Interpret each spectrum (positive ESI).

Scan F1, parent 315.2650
95.087 2
137.133 2
155.143 15 C10H19O+
156.145 1
212.201 100 C13H26NO+
213.204 11
Assignment: Tentatively 2-[3-(decanoylamino)propyl-dimethylazaniumyl]acetate, CCCCCCCCCC(=O)NCCC[N+](C)(C)CC(=O)[O-] (C17H34N2O3, [M+H]+). Confidence 0.54. RT = 306 s.
Chance of each structure for C17H34N2O3 [M+H]+: 2-[3-(decanoylamino)propyl-dimethylazaniumyl]acetate, CCCCCCCCCC(=O)NCCC[N+](C)(C)CC(=O)[O-] (0.54); not listed (0.46)

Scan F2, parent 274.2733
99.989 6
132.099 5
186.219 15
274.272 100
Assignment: The ion is C16H36NO2+. A better scan would help confirm this. RT = 317 s

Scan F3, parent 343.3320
254.244 2
255.231 17 C16H31O2+ (loss of C4H12N2)
256.235 2
282.279 100 C18H36NO+ (loss of C2H7NO)
283.282 19
284.285 2
326.305 16 C20H40NO2+ (loss of NH3)
327.305 3
328.309 1
343.330 4 C20H43N2O2+ precursor
Assignment: Likely formula C20H42N2O2 ([M+H]+, ion C20H43N2O2+). Confidence 0.99. RT = 444 s.
Chance of each structure for C20H42N2O2 [M+H]+: N-[2-(2-hydroxyethylamino)ethyl]hexadecanamide, CCCCCCCCCCCCCCCC(=O)NCCNCCO (0.30); CCCCCCCCCCCCCCCC(=O)N(CCN)CCO (in silico) (0.09); not listed (0.61)

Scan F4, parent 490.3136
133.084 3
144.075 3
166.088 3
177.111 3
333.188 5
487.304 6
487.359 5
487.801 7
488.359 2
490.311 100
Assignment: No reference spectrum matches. No confident formula. By mass alone: 144.075 C5H10N3O2+. RT = 494 s

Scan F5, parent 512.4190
133.086 100
134.089 24
169.197 27 C12H25+
177.112 73
213.220 32 C14H29O+
221.134 15
257.248 35 C16H33O2+
283.174 17 C12H27O7+
327.200 17 C14H31O8+
495.388 32 C26H55O8+ (loss of NH3)
Assignment: Tentatively Dodecylheptaglycol, CCCCCCCCCCCCOCCOCCOCCOCCOCCOCCOCCO or a related isomer (C26H54O8, [M+NH4]+). Confidence 0.64. RT = 507 s.
Chance of each structure for C26H54O8 [M+NH4]+: Dodecylheptaglycol, CCCCCCCCCCCCOCCOCCOCCOCCOCCOCCOCCO (0.64); not listed (0.36)

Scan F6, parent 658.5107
133.086 86
177.112 100
183.210 24 C13H27+
221.138 16 C10H21O5+
227.234 23 C15H31O+
271.263 19 C17H35O2+
315.288 16 C19H39O3+
641.485 38 C33H69O11+ (loss of NH3)
642.487 17
658.515 40 C33H72NO11+ precursor
Assignment: Tentatively C13-Alcohol-10-ethoxylate, CCCCCCCCCCCCCOCCOCCOCCOCCOCCOCCOCCOCCOCCOCCO or a related isomer (C33H68O11, [M+NH4]+). Class: Organooxygen compounds. Confidence 0.52. RT = 528 s.
Chance of each structure for C33H68O11 [M+NH4]+: C13-Alcohol-10-ethoxylate, CCCCCCCCCCCCCOCCOCCOCCOCCOCCOCCOCCOCCOCCOCCO (0.41); CC(C)CCCCCCCCCCOCCOCCOCCOCCOCCOCCOCCOCCOCCOCCO (0.04); not listed (0.55)

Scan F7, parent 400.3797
311.296 100 C20H39O2+ (loss of C4H11NO)
312.299 18
313.302 2
341.303 1
400.379 10 C24H50NO3+ precursor
Assignment: Tentatively 2-hydroxyethyl-dimethyl-(2-octadecanoyloxyethyl)azanium, CCCCCCCCCCCCCCCCCC(=O)OCC[N+](C)(C)CCO or a related isomer (C24H50NO3, [M]+). Confidence 0.59. RT = 531 s.
Chance of each structure for C24H50NO3 [M]+: 2-hydroxyethyl-dimethyl-(2-octadecanoyloxyethyl)azanium, CCCCCCCCCCCCCCCCCC(=O)OCC[N+](C)(C)CCO (0.59); not listed (0.41)

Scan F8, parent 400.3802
311.296 100 C20H39O2+ (loss of C4H11NO)
312.299 18
313.299 2
400.379 11 C24H50NO3+ precursor
Assignment: Tentatively 2-hydroxyethyl-dimethyl-(2-octadecanoyloxyethyl)azanium, CCCCCCCCCCCCCCCCCC(=O)OCC[N+](C)(C)CCO or a related isomer (C24H50NO3, [M]+). Confidence 0.59. RT = 534 s.
Chance of each structure for C24H50NO3 [M]+: 2-hydroxyethyl-dimethyl-(2-octadecanoyloxyethyl)azanium, CCCCCCCCCCCCCCCCCC(=O)OCC[N+](C)(C)CCO (0.59); not listed (0.41)

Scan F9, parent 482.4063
133.086 100
136.922 26
177.112 77
195.122 25 C8H19O5+
221.136 19
239.148 19 C10H23O6+
283.174 58 C12H27O7+
361.176 24
397.195 18
465.377 25 C25H53O7+ (loss of NH3)
Assignment: Likely formula C25H52O7 ([M+NH4]+, ion C25H56NO7+). Confidence 0.83. RT = 536 s.
Chance of each structure for C25H52O7 [M+NH4]+: CCCCCCCCCCCCCOCCOCCOCCOCCOCCOCCO (0.24); CCCCCCCCCCCC(C)OCCOCCOCCOCCOCCOCCO (in silico) (0.08); not listed (0.68)

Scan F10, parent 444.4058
311.294 100 C20H39O2+
312.298 18
313.301 4
326.309 2
444.402 11 C26H54NO4+ precursor
Assignment: Ion formula probably C26H54NO4+. Confidence 0.68. RT = 552 s.
Chance of each structure for C26H54NO4 [M]+: CCCCCCCCCCCCCCCCCC(=O)OCC[N+](C)(C)CCOCCO (in silico) (0.11); not listed (0.89)

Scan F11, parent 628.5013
133.086 100
134.090 9
161.115 9
177.111 69
197.226 20 C14H29+
221.136 19 C10H21O5+
239.149 9 C10H23O6+
415.255 35 C18H39O10+
416.259 14
628.494 11 C32H70NO10+ precursor
Assignment: Likely formula C32H66O10 ([M+NH4]+, ion C32H70NO10+). Confidence 0.76. RT = 555 s.
Chance of each structure for C32H66O10 [M+NH4]+: CCCCCCCCCCCCCCOCCOCCOCCOCCOCCOCCOCCOCCOCCO (0.51); not listed (0.49)

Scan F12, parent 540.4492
133.085 100
177.112 23
197.226 18 C14H29+
221.137 19
239.147 11 C10H23O6+
283.177 10 C12H27O7+
325.212 8
327.202 48 C14H31O8+
328.203 11
523.423 8 C28H59O8+ (loss of NH3)
Assignment: Likely formula C28H58O8 ([M+NH4]+, ion C28H62NO8+). Confidence 0.82. RT = 559 s.
Chance of each structure for C28H58O8 [M+NH4]+: CCCCCCCCCCCCCCOCCOCCOCCOCCOCCOCCOCCO (0.51); CCCCCCCCCCCCC(C)OCCOCCOCCOCCOCCOCCOCCO (in silico) (0.03); not listed (0.46)

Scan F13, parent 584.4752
133.086 100
177.111 78
197.226 20 C14H29+
221.139 13 C10H21O5+
283.175 10 C12H27O7+
285.278 14 C18H37O2+
309.190 11 C14H29O7+
371.228 40 C16H35O9+
372.229 12
567.440 15 C30H63O9+ (loss of NH3)
Assignment: Tentatively CCCCCCCCCCCCCCOCCOCCOCCOCCOCCOCCOCCOCCO or a related isomer (C30H62O9, [M+NH4]+). Class: Organooxygen compounds. Confidence 0.52. RT = 559 s.
Chance of each structure for C30H62O9 [M+NH4]+: CCCCCCCCCCCCCCOCCOCCOCCOCCOCCOCCOCCOCCO (0.52); not listed (0.48)

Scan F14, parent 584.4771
127.148 8 C9H19+
133.086 100
134.091 10
177.112 49
197.226 13 C14H29+
221.138 12 C10H21O5+
285.278 16 C18H37O2+
371.227 25 C16H35O9+
567.443 20 C30H63O9+ (loss of NH3)
568.450 8
Assignment: Tentatively CCCCCCCCCCCCCCOCCOCCOCCOCCOCCOCCOCCOCCO or a related isomer (C30H62O9, [M+NH4]+). Confidence 0.52. RT = 562 s.
Chance of each structure for C30H62O9 [M+NH4]+: CCCCCCCCCCCCCCOCCOCCOCCOCCOCCOCCOCCOCCO (0.52); not listed (0.48)

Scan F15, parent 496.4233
117.090 9 C6H13O2+
133.086 100
134.087 9
177.111 65
195.123 21 C8H19O5+
239.147 15 C10H23O6+
283.177 43 C12H27O7+
284.182 10
479.395 26 C26H55O7+ (loss of NH3)
480.401 11
Assignment: Likely formula C26H54O7 ([M+NH4]+, ion C26H58NO7+). A better scan would help confirm this. Confidence 0.78. RT = 566 s.
Chance of each structure for C26H54O7 [M+NH4]+: 3,6,9,12,15,18-Hexaoxadotriacontan-1-ol, CCCCCCCCCCCCCCOCCOCCOCCOCCOCCOCCO (0.31); CCCCCCCCCCCCC(C)OCCOCCOCCOCCOCCOCCO (in silico) (0.05); not listed (0.64)

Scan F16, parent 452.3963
133.085 100
134.087 9
151.094 17
177.112 51
195.124 10 C8H19O5+
197.227 9 C14H29+
239.149 50 C10H23O6+
240.153 17
285.276 8
435.366 22 C24H51O6+ (loss of NH3)
Assignment: Likely formula C24H50O6 ([M+NH4]+, ion C24H54NO6+). Confidence 0.89. RT = 568 s.
Chance of each structure for C24H50O6 [M+NH4]+: CCCCCCCCCCCCCCOCCOCCOCCOCCOCCO (0.43); CCCCCCCCCCCCC(C)OCCOCCOCCOCCOCCO (in silico) (0.05); not listed (0.52)

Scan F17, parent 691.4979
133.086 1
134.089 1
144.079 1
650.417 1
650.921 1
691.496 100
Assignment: Ion formula probably C35H72NaO11+. A better scan would help confirm this. RT = 579 s

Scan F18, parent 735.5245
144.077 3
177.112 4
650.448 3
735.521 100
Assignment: Likely formula C37H76O12 ([M+Na]+, ion C37H76NaO12+). Class: Organooxygen compounds. This ion alone may not settle the call. Confidence 0.85. RT = 579 s

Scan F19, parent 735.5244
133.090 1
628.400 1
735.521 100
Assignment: The ion is C37H76NaO12+. This ion alone may not settle the call. RT = 582 s

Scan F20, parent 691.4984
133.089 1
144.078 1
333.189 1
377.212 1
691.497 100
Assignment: Likely formula C35H72O11 ([M+Na]+, ion C35H72NaO11+). A better scan would help confirm this. Confidence 0.75. RT = 582 s.
Chance of each structure for C35H72O11 [M+Na]+: CCCCCCCCCCCCCCCOCCOCCOCCOCCOCCOCCOCCOCCOCCOCCO (0.32); CCCCCCCCCCCCCOCCOCCOCCOCCOCCOCCOCCOCCOCCOCCOCC (0.06); CCCCCCCCCCCCOCC(C)OCC(C)OCC(C)OCCOCCOCCOCCOCCOCCOCCO (0.03); not listed (0.59)

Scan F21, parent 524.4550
133.086 100
134.088 9
177.112 41
195.121 12 C8H19O5+
239.146 11 C10H23O6+
283.176 35 C12H27O7+
284.178 8
313.308 12
507.426 33 C28H59O7+ (loss of NH3)
508.428 18
Assignment: Tentatively CCCCCCCCCCCCCCCCOCCOCCOCCOCCOCCOCCO or a related isomer (C28H58O7, [M+NH4]+). Class: Organooxygen compounds. Confidence 0.52. RT = 621 s.
Chance of each structure for C28H58O7 [M+NH4]+: CCCCCCCCCCCCCCCCOCCOCCOCCOCCOCCOCCO (0.41); not listed (0.59)

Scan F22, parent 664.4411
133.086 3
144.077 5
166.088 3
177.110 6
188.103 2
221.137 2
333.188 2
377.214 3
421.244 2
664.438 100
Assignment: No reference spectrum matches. Tentative formulas, best first: C37H62NO9+ 0.14. RT = 635 s

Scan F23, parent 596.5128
133.085 100
134.089 13
169.194 12 C12H25+
177.112 62
178.115 12
239.149 16 C10H23O6+
327.201 52 C14H31O8+
341.341 16
579.482 37 C32H67O8+ (loss of NH3)
580.488 19
Assignment: Tentatively CCCCCCCCCCCCCCCCCCOCCOCCOCCOCCOCCOCCOCCO or a related isomer (C32H66O8, [M+NH4]+). Class: Organooxygen compounds. Confidence 0.52. RT = 670 s.
Chance of each structure for C32H66O8 [M+NH4]+: CCCCCCCCCCCCCCCCCCOCCOCCOCCOCCOCCOCCOCCO (0.52); not listed (0.48)

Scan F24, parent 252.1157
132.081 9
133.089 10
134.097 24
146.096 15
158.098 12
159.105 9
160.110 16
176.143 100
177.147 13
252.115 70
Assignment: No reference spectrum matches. Tentative formulas, best first: C12H18N3OS+ 0.31. RT = 850 s

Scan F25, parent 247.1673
107.060 6 C6H7N2+
124.087 100 C6H10N3+
125.089 5
148.087 30 C8H10N3+ (loss of C4H9N3)
149.089 4
165.113 11 C8H13N4+ (loss of C4H6N2)
189.113 4
206.139 1
Assignment: Ion formula probably C12H19N6+. Confidence 0.74. RT = 853 s

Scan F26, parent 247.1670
107.060 7 C6H7N2+
124.087 100 C6H10N3+
125.088 8
148.087 31 C8H10N3+ (loss of C4H9N3)
149.088 3
165.113 12 C8H13N4+ (loss of C4H6N2)
189.113 6 C10H13N4+ (loss of C2H6N2)
206.141 2
Assignment: Ion formula probably C12H19N6+. Confidence 0.74. RT = 854 s

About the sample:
Source given for the study: Homo sapiens
MS platform: maXis
Health: no asthma
Material: child mattress dust
Title: Mattress Dust
Accession: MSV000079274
